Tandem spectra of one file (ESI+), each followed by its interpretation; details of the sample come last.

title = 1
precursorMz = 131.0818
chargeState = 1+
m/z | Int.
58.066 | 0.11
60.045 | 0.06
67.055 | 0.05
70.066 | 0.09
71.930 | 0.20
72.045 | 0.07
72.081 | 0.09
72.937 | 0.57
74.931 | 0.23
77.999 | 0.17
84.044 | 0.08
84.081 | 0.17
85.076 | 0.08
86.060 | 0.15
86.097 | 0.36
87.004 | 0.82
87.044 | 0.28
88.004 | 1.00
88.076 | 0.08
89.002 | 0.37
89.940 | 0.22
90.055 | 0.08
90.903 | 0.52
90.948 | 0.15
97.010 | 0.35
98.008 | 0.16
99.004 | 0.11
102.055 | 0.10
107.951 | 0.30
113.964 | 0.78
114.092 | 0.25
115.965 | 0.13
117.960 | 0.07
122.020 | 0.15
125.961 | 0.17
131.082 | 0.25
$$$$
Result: Losses from the precursor: CH3NO to 86.060. Best ion formula, uncertain: C5H11N2O2+. Possibly formed in the source. Some main peaks are unassigned, so the spectrum may be mixed. Observed at 0.7 min.

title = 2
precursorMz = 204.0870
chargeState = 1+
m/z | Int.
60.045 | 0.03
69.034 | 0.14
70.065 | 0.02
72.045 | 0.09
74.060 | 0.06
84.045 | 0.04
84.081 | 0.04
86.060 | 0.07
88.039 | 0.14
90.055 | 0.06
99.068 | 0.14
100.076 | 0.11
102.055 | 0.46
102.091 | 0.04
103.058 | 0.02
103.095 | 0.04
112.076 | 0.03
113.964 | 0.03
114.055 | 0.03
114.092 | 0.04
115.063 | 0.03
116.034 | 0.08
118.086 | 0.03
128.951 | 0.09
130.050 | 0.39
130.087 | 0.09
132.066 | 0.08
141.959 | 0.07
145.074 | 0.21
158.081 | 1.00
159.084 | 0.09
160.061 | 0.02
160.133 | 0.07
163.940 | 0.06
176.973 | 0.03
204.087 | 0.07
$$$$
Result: Losses from the precursor: CH2O2 to 158.081. Peaks explained: 158.081 C7H12NO3+, 130.050 C5H8NO3+, 102.055 C4H8NO2+. Best ion formula, uncertain: C8H14NO5+. Class: Carboxylic acids and derivatives. Observed at 0.7 min.

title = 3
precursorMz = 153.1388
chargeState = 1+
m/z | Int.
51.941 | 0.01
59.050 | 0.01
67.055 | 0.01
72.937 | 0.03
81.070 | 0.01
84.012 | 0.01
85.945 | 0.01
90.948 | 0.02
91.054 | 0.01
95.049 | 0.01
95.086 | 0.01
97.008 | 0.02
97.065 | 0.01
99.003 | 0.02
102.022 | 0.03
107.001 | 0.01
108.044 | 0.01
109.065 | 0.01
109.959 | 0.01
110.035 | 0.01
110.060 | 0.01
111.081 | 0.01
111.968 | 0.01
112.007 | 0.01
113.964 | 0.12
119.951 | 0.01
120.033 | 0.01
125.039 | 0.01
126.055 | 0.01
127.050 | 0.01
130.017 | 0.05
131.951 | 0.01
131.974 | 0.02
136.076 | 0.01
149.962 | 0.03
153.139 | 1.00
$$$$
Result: Best ion formula, uncertain: C9H17N2+. This ion alone may not settle the call. Observed at 0.7 min.

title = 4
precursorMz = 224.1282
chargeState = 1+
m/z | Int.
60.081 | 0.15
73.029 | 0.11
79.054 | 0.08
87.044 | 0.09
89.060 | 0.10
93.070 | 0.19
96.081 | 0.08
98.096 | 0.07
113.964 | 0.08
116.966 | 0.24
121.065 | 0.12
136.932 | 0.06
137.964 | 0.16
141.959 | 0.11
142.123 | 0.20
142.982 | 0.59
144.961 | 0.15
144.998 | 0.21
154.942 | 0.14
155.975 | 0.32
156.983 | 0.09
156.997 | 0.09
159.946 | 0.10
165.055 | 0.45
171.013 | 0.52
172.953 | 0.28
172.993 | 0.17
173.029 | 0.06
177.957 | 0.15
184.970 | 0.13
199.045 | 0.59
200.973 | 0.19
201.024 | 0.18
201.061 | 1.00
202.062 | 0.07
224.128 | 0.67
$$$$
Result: Losses from the precursor: C3H9N to 165.055. Best ion formula, uncertain: C12H18NO3+. This scan alone may not settle the call. Some main peaks are unassigned, so the spectrum may be mixed. Observed at 0.7 min.

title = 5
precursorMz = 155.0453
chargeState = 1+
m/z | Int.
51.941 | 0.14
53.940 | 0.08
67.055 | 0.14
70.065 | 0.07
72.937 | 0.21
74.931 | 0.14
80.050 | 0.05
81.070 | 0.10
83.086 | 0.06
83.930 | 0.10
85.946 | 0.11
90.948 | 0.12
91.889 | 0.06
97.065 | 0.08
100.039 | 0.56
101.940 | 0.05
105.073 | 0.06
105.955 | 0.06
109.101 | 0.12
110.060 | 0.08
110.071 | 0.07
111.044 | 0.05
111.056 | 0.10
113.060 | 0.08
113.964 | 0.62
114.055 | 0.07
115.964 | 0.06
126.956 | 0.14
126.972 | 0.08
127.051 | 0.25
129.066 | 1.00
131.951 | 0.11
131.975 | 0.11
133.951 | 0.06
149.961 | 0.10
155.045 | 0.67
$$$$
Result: Losses from the precursor: CO to 127.051. Main product ions: 127.051 C5H7N2O2+, 100.039 C4H6NO2+, 67.055 C5H7+. Best ion formula, uncertain: C6H7N2O3+. Some main peaks are unassigned, so the spectrum may be mixed. Observed at 0.7 min.

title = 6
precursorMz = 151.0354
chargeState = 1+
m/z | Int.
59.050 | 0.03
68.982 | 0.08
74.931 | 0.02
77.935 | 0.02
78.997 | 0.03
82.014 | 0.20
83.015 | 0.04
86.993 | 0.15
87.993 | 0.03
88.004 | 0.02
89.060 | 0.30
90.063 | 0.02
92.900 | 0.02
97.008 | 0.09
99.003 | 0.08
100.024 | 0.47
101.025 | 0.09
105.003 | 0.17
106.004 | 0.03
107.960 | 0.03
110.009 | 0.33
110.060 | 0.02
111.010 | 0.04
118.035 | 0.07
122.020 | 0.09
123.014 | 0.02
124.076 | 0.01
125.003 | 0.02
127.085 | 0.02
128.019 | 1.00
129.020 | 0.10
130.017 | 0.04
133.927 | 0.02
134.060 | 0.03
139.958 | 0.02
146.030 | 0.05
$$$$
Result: Likely magnesium adduct ion: MgC5H7N2O2+. Observed at 0.8 min.

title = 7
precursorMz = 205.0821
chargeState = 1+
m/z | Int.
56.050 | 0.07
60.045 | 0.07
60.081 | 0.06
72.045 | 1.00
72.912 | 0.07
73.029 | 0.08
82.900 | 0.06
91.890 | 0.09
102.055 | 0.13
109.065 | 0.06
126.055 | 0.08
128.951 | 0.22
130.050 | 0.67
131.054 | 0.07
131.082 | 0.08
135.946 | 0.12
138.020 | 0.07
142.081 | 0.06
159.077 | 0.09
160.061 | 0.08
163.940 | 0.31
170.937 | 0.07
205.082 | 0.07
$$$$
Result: Losses from the precursor: C2H5NO2 to 130.050. Main product ions: 130.050 C5H8NO3+, 72.045 C3H6NO+. Likely formula C7H12N2O5 ([M+H]+, ion C7H13N2O5+). Observed at 0.7 min.
Structure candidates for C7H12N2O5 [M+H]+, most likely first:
2-[[(2S)-2-acetamido-3-hydroxypropanoyl]amino]acetic acid, CC(=O)NC(CO)C(=O)NCC(=O)O (14%)
Glutamylglycine, NC(CCC(=O)NCC(=O)O)C(=O)O (6%)
O=CN(CCO)CC(=O)NCC(=O)O (in silico) (3%)
something else (77%)

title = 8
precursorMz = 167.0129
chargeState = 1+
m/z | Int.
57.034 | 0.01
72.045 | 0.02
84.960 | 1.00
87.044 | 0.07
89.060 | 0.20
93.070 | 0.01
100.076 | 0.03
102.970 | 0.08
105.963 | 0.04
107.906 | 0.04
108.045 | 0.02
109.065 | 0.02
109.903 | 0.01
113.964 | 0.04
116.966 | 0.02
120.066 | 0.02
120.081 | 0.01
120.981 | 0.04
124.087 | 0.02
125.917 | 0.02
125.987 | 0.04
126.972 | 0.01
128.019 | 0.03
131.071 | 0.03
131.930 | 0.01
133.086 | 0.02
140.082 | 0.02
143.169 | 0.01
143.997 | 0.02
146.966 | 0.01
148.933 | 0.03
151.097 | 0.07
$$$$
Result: Likely inorganic or metal-containing ion. Observed at 0.7 min.

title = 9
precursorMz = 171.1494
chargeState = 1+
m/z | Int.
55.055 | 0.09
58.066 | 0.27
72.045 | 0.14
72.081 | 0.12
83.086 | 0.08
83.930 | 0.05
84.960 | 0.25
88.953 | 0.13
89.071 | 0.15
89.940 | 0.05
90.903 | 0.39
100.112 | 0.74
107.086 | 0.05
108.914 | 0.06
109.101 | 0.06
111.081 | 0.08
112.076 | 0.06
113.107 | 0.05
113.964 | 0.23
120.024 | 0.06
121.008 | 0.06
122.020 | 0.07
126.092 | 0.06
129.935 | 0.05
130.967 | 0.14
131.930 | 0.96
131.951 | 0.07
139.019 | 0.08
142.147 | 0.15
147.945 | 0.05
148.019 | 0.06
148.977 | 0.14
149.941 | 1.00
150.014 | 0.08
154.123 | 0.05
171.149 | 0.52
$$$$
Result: Main product ions: 100.112 C6H14N+, 58.066 C3H8N+. Likely formula C9H18N2O ([M+H]+, ion C9H19N2O+). Some main peaks are unassigned, so the spectrum may be mixed. Observed at 0.7 min.

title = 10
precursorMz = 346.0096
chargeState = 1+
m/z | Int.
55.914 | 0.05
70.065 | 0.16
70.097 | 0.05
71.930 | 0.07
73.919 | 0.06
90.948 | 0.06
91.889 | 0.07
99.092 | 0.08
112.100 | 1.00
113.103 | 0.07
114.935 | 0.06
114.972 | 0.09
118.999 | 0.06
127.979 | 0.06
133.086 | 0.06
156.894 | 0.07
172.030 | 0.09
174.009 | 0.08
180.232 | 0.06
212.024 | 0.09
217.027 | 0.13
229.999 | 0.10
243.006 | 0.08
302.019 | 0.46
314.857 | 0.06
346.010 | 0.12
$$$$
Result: Losses from the precursor: CO2 to 302.019. By mass alone: 133.086 C6H13O3+, 99.092 C5H11N2+, 70.065 C4H8N+. Commonly read as 70.065 (proline immonium), though other structures fit. Observed at 0.7 min.

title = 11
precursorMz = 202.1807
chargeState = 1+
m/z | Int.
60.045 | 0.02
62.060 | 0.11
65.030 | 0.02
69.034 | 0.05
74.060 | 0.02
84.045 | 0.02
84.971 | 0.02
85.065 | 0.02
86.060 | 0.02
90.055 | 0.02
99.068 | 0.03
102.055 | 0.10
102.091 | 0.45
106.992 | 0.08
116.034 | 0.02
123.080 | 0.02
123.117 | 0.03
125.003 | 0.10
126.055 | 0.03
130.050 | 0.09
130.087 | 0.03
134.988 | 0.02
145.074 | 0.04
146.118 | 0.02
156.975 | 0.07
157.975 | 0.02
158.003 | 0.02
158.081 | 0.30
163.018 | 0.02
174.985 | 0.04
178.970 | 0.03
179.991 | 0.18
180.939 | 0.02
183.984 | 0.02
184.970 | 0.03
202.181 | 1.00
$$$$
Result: Fragment formulas: 130.087 C6H12NO2+, 123.117 C9H15+, 102.091 C5H12NO+, 102.055 C4H8NO2+, 69.034 C4H5O+, 62.060 C2H8NO+. [M+H]+ of C11H23NO2; a weak lead is 4-Hydroxy-1-(2-hydroxyethyl)-2,2,6,6-tetramethylpiperidine, CC1(C)CC(O)CC(C)(C)N1CCO or something close to it. Observed at 0.7 min.

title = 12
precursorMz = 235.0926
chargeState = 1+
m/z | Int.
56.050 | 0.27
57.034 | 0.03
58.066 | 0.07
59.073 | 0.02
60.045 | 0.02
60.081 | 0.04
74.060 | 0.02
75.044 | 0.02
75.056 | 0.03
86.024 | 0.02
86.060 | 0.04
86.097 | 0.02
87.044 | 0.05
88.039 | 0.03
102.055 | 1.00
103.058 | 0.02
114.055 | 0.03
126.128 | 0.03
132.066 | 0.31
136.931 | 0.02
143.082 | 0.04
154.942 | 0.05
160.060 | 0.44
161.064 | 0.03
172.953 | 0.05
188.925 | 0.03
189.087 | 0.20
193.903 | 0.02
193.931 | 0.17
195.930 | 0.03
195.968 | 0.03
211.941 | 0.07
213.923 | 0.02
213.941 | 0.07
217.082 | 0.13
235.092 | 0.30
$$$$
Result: Losses from the precursor: H2O to 217.082, CH2O2 to 189.087, C2H5NO2 to 160.060. Fragments: 160.060 C6H10NO4+, 102.055 C4H8NO2+. Tentatively Ethylenediaminetriacetic acid, O=C(O)CNCCN(CC(=O)O)CC(=O)O (C8H14N2O6, [M+H]+). Class: Carboxylic acids and derivatives. Observed at 0.7 min.
Structure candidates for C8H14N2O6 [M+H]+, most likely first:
Ethylenediaminetriacetic acid, O=C(O)CNCCN(CC(=O)O)CC(=O)O (69%)
something else (31%)

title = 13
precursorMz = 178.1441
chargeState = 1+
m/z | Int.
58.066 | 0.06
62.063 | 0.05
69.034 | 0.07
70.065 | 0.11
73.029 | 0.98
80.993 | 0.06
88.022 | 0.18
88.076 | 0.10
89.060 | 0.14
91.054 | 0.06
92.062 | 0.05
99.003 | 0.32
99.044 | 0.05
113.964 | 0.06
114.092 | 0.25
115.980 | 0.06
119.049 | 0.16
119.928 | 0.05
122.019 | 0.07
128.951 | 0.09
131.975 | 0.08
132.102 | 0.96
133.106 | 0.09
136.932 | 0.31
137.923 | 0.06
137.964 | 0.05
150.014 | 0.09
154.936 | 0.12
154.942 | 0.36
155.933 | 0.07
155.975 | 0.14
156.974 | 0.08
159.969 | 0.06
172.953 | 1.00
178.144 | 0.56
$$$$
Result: Losses from the precursor: C2H6O to 132.102. Peaks explained: 132.102 C6H14NO2+, 73.029 C3H5O2+. Best ion formula, uncertain: C8H20NO3+. Observed at 0.7 min.

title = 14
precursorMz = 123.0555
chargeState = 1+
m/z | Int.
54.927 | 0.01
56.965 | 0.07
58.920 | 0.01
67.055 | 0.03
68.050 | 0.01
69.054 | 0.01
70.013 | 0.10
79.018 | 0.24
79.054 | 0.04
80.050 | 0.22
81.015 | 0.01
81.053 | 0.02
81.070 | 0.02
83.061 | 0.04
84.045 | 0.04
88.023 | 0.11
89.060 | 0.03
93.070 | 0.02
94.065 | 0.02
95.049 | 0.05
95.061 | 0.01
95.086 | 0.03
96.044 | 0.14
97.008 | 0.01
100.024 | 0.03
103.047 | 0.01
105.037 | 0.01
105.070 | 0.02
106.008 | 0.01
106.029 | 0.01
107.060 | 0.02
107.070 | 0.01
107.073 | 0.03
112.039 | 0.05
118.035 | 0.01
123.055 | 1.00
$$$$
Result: Losses from the precursor: HCN to 96.044, HNCO to 80.050. Fragment formulas: 80.050 C5H6N+, 79.018 C5H3O+. Tentatively Nicotinamide, NC(=O)c1cccnc1 (C6H6N2O, [M+H]+). Observed at 0.7 min.
Structure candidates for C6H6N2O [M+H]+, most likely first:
Nicotinamide, NC(=O)c1cccnc1 (58%)
something else (42%)

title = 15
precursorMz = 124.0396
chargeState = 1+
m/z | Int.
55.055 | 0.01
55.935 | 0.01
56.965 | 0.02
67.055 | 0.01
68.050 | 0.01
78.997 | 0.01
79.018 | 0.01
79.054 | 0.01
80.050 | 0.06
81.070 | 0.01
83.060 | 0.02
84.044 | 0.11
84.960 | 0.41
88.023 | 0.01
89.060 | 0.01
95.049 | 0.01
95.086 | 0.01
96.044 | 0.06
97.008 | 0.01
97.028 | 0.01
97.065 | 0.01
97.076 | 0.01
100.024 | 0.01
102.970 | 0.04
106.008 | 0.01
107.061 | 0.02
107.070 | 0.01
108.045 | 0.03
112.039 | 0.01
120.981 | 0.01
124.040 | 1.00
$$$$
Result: Losses from the precursor: CO to 96.044, CO2 to 80.050. Composition C6H6NO2+; not identified further. This scan alone may not settle the call. Observed at 0.7 min.

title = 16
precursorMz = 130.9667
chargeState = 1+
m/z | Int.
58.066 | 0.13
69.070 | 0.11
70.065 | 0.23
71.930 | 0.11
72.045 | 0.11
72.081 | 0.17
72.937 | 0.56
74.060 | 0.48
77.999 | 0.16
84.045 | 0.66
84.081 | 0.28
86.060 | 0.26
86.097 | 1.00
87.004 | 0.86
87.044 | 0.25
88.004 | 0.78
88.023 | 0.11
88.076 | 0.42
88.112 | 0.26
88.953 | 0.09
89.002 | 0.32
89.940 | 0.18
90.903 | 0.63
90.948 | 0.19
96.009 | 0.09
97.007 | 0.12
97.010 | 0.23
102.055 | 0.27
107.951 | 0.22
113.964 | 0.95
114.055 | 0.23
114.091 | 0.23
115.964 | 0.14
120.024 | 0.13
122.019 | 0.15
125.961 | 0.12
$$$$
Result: Likely iron adduct ion: FeC2H5NO2+. This scan alone may not settle the call. Observed at 0.7 min.

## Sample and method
Instrument: Q Exactive
Study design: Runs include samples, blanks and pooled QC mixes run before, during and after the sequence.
Study: Laboratory UC Berkeley Metabolomics
